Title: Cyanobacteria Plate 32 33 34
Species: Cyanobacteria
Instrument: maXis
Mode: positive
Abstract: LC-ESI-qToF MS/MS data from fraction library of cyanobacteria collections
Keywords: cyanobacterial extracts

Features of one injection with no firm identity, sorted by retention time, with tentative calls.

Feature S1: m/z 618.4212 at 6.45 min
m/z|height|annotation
104.0714|4|
121.0646|11|C8H9O+
133.0862|8|C6H13O3+
134.0917|4|
147.0811|3|C10H11O+
149.1317|3|C11H17+
161.0943|2|
165.0901|9|C10H13O2+
177.1178|4|
185.1308|2|
203.0874|4|
209.1166|9|C12H17O3+
212.1687|2|
233.1915|15|C16H25O+
233.2182|5|
234.1973|4|
275.2438|2|
277.2163|12|C18H29O2+
278.2209|6|
313.2727|12|C19H37O3+
321.2405|3|C20H33O3+
359.2009|3|
403.2339|3|C20H35O8+
515.3537|10|
516.3578|7|
540.0040|4|
616.3329|3|
618.4203|100|precursor
What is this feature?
Ion formula probably C32H60NO10+. This scan alone may not settle the call.

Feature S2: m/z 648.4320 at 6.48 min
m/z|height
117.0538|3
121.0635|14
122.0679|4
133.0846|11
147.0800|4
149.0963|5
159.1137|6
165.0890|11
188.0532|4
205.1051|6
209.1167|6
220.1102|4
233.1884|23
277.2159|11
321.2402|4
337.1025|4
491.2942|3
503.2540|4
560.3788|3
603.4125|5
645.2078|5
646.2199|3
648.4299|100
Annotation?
Precursor loses CH3NO to 603.4125. Fragments with one fitting formula: 117.0538 C5H9O3+. No confident formula. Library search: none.

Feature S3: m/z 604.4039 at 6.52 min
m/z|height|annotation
119.0468|4|
134.0959|16|
135.0941|4|
147.0814|13|C10H11O+
149.0932|7|
150.0695|5|
165.0908|8|C10H13O2+
177.1101|10|
209.1354|7|
212.1656|17|C12H22NO2+
213.1640|5|C16H21+
219.1128|5|
233.1884|15|C16H25O+
235.1322|4|C14H19O3+
244.1334|6|C15H18NO2+
277.2157|5|C18H29O2+
278.2138|5|
338.6735|4|
353.2415|6|
354.2413|5|C20H34O5+•
385.2703|12|
386.2782|4|
429.2924|9|
431.2582|6|
447.2574|12|C22H39O9+
515.3599|6|
538.3417|6|
559.3893|13|
560.3894|6|
587.3799|6|C31H55O10+
604.4050|100|precursor
Best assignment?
Ion formula probably C31H58NO10+. This scan alone may not settle the call.

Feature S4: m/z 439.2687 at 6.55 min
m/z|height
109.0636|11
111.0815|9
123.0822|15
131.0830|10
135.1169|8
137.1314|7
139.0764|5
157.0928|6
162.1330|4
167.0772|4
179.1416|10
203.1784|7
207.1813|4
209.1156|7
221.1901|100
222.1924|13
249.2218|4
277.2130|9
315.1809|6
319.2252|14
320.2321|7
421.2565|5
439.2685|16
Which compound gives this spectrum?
Fragments with one fitting formula: 139.0764 C8H11O2+, 135.1169 C10H15+, 111.0815 C7H11O+. No confident formula. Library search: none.

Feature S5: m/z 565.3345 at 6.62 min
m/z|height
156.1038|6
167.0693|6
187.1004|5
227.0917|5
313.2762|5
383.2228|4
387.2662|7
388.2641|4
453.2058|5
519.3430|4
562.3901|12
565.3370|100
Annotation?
Ion formula probably C29H50NaO9+. This ion alone may not settle the call.

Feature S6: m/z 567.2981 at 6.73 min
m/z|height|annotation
134.0956|6|C9H12N+
407.2206|7|
421.2397|20|C28H29N4+
422.2447|9|
435.2611|7|C27H35N2O3+
465.2323|7|C31H31NO3+•
479.2465|14|C30H31N4O2+
480.2455|7|
481.2572|6|C30H33N4O2+
494.2659|11|C33H36NO3+
565.2410|6|
565.3372|18|
567.2961|100|precursor
Identity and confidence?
Likely formula C34H38N4O4 ([M+H]+, ion C34H39N4O4+). Likely class: Tetrapyrroles and derivatives. This scan alone may not settle the call.

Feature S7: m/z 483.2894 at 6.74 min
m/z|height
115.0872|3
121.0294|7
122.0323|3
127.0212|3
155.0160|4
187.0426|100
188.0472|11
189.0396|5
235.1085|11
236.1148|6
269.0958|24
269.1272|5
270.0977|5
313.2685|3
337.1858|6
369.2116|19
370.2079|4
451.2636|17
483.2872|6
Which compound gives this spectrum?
Precursor loses CH4O to 451.2636. Candidate ion formulas, none certain: C25H43N2O5S+ 0.20. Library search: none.

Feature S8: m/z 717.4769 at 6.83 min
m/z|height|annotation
155.0708|7|C8H11O3+
161.1009|4|
195.0634|4|C8H9N3O3+•
261.1717|2|C14H21N4O+
281.0935|3|C16H13N2O3+
359.2583|2|C23H35O3+
367.1386|3|
376.2365|2|C24H30N3O+
401.1080|3|
404.0594|4|
413.2957|3|C17H41N4O7+
414.2752|3|C24H36N3O3+
523.3333|3|
539.1989|3|
559.3823|15|
560.3849|7|
631.4022|18|C34H55N4O7+
632.4076|12|C38H54N3O5+
645.4587|12|C36H61N4O6+
646.4591|4|
714.4443|4|
717.4761|100|precursor
What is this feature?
Ion formula probably C39H65N4O8+. This scan alone may not settle the call.
Structure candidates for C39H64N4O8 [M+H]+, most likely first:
- Veraguamide E, C#CCCCC1OC(=O)C(C(C)C)N(C)C(=O)C2CCCN2C(=O)C(C(C)CC)OC(=O)C(C(C)CC)N(C)C(=O)C(C(C)CC)NC(=O)C1C 24%
- C#CCCCC1OC(=O)C(C(C)CC)N(C)C(=O)C2CCCN2C(=O)C(C(C)CC)OC(=O)C(C(C)CC)N(C)C(=O)C(C(C)C)NC(=O)C1C 7%
- none of these 69%

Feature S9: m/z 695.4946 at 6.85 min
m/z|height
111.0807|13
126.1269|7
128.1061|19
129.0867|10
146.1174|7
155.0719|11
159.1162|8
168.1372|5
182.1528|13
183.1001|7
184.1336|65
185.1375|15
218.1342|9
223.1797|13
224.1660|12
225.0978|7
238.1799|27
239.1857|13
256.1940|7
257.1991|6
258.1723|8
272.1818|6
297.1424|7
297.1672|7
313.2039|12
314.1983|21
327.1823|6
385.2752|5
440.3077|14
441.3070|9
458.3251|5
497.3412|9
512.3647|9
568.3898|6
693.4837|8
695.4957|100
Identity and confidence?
Fragments with one fitting formula: 159.1162 C12H15+, 126.1269 C8H16N+. No confident formula. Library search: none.

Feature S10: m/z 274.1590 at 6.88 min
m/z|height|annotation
105.0706|9|C8H9+
109.1005|4|C8H13+
119.0876|6|
135.1169|6|C10H15+
153.0755|5|
166.0763|6|
171.1186|6|
181.1187|4|
182.0959|66|C13H12N+
183.0993|8|
274.1587|100|precursor
What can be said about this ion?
Likely formula C20H19N ([M+H]+, ion C20H20N+).

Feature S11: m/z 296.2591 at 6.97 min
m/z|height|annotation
109.1014|7|C8H13+
121.0659|4|
142.0854|31|C7H12NO2+
143.0933|6|
177.0974|4|
223.1683|6|C14H23O2+
296.2589|100|precursor
Identity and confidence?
Ion formula probably C18H34NO2+.

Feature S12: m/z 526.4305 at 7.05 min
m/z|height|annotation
133.0842|17|
177.1123|11|
221.1360|6|
327.2017|100|C14H31O8+
328.2051|20|
329.2101|6|
509.4052|8|C27H57O8+
526.4306|31|precursor
What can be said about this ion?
Likely formula C27H56O8 ([M+NH4]+, ion C27H60NO8+).
Structure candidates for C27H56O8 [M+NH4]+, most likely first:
- CCCCCCCCCCCC(C)OCCOCCOCCOCCOCCOCCOCCO (in silico) 7%
- CCCCC(CCCC)(CCCC)OCCOCCOCCOCCOCCOCCOCCO 3%
- CCCCCCC(CCCCCC)OCCOCCOCCOCCOCCOCCOCCO (in silico) 3%
- CCCCCCCCCCC(CC)OCCOCCOCCOCCOCCOCCOCCO (in silico) 3%
- none of these 84%

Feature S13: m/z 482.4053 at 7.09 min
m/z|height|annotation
133.0842|8|
134.0896|3|
177.1125|14|
187.0392|3|
239.1471|4|C10H23O6+
283.1752|100|C12H27O7+
284.1780|15|
285.1815|4|
465.3732|11|
482.4037|11|precursor
What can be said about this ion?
Likely formula C25H52O7 ([M+NH4]+, ion C25H56NO7+). Likely class: Organooxygen compounds. This scan alone may not settle the call.
Structure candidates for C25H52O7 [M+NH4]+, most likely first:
- CCCCCCCCCCCCCOCCOCCOCCOCCOCCOCCO 18%
- CCCCCCCCCCCC(C)OCCOCCOCCOCCOCCOCCO (in silico) 8%
- none of these 74%

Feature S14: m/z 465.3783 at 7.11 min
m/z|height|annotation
133.0849|21|
134.0911|3|
177.1108|21|
195.1207|5|
221.1405|6|
239.1514|7|
283.1754|100|C12H27O7+
284.1791|15|
285.1788|5|
Best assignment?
Ion formula probably C25H53O7+. This ion alone may not settle the call.

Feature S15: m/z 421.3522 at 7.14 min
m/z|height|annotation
133.0854|30|
134.0829|4|
141.0527|6|
151.0983|6|
175.1465|5|
177.1113|18|
195.1231|9|C8H19O5+
239.1494|100|C10H23O6+
240.1515|23|
294.1663|6|
299.1978|6|
Best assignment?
Likely formula C23H48O6 ([M+H]+, ion C23H49O6+). Likely class: Organooxygen compounds.
Structure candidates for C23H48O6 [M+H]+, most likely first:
- CCCCCCCCCCCC(C)OCCOCCOCCOCCOCCO (in silico) 8%
- 2-[2-[2-[2-(2-tridecoxyethoxy)ethoxy]ethoxy]ethoxy]ethanol, CCCCCCCCCCCCCOCCOCCOCCOCCOCCO 7%
- CCCCCCCCCC(CCC)OCCOCCOCCOCCOCCO 4%
- none of these 81%

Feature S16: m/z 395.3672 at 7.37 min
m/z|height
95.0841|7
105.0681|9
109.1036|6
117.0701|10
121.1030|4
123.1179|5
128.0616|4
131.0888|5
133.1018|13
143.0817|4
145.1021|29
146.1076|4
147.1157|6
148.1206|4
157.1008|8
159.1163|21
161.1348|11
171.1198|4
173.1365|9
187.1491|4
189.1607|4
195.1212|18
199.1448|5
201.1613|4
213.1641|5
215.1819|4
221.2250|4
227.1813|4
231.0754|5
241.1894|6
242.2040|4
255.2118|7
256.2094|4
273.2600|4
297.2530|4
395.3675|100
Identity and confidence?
The ion is C29H47+.
